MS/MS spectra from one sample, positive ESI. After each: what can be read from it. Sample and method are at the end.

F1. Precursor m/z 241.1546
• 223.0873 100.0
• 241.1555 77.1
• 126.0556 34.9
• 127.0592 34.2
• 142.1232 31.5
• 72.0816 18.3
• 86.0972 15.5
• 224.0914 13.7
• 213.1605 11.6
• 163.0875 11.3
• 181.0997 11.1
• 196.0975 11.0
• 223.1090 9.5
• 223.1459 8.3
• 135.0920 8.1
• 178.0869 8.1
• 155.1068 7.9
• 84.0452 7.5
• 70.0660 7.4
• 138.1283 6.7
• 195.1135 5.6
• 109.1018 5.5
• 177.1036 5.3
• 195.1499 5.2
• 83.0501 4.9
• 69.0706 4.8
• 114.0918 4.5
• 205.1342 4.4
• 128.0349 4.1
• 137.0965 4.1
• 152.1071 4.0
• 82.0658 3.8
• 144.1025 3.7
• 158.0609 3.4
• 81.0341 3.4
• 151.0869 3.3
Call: Tentative composition C12H21N2O3+. RT 7.9 min.

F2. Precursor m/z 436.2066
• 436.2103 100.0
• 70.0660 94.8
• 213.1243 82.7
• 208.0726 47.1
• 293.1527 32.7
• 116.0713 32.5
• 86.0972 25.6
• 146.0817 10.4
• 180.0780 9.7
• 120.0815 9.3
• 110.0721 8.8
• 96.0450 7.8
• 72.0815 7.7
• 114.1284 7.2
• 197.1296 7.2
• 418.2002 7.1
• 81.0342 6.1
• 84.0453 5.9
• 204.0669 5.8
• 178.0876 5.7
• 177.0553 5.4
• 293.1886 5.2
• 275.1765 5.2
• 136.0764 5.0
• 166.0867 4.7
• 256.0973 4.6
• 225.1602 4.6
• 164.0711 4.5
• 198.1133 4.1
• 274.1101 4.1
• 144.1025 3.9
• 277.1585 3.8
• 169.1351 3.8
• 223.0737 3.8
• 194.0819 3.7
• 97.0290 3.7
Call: Ion C21H30N3O7+, likely [M+H]+ of C21H29N3O7; structure open. Estimated probability 0.82. RT 7.9 min.
Assigned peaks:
  436.2103 precursor
  418.2002 C21H28N3O6+ (loss of H2O)
  293.1527 C18H19N3O+•
  275.1765 C16H23N2O2+
  256.0973 C15H14NO3+
  225.1602 C12H21N2O2+
  213.1243 C10H17N2O3+
  208.0726 C9H10N3O3+
  204.0669 C11H10NO3+
  198.1133 C10H16NO3+
  197.1296 C10H17N2O2+
  180.0780 C8H10N3O2+
  178.0876 C10H12NO2+
  177.0553 C10H9O3+
  169.1351 C9H17N2O+
  166.0867 C9H12NO2+
  164.0711 C9H10NO2+
  146.0817 C6H12NO3+
  144.1025 C7H14NO2+
  136.0764 C8H10NO+
  120.0815 C8H10N+
  116.0713 C5H10NO2+
  114.1284 C7H16N+
  110.0721 C5H8N3+
  96.0450 C5H6NO+
  86.0972 C5H12N+
  84.0453 C4H6NO+
  81.0342 C5H5O+
  72.0815 C4H10N+
  70.0660 C4H8N+

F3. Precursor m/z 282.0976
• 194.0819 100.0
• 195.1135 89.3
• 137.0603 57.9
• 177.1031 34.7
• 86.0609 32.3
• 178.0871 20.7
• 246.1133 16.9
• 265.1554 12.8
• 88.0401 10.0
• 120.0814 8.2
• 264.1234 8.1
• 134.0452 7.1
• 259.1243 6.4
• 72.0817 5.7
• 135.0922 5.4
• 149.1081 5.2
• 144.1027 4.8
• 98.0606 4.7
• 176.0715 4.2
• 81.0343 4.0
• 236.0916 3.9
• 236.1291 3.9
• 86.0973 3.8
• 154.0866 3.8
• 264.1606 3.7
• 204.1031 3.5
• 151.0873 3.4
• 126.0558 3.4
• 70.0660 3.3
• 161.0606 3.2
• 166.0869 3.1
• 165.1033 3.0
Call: Tentative composition C13H16NO6+. Estimated probability 0.56. RT 7.9 min.
Assigned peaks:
  194.0819 C10H12NO3+ (loss of C3H4O3)
  178.0871 C10H12NO2+
  176.0715 C10H10NO2+
  137.0603 C8H9O2+
  134.0452 C4H8NO4+
  120.0814 C8H10N+
  98.0606 C5H8NO+
  88.0401 C3H6NO2+
  86.0609 C4H8NO+
  81.0343 C5H5O+
  72.0817 C4H10N+

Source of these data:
Source given for the study: cereal vinegar sediment (food)
Instrument: Q Exactive HF-X
Extract: 80% methanol
Material: cereal vinegar sediment
Method: positive mode, HSS T3, Q Exactive HF-X
Dataset: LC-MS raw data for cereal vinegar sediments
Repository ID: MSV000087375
